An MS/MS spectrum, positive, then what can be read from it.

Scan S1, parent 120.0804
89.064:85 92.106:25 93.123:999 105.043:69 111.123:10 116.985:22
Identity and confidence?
Tentative composition C8H10N+. A better scan would help confirm this. Much of the strong signal is not assigned to this ion. RT 8.3 min.

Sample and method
Sample origin: Homo sapiens
Acquired on: LTQ Orbitrap Velos (Thermo Scientific)
Preparation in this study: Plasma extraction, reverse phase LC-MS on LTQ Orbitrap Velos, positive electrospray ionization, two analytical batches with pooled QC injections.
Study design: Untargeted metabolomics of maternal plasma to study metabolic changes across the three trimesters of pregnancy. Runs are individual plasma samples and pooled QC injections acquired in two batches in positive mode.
Material: maternal plasma
Title: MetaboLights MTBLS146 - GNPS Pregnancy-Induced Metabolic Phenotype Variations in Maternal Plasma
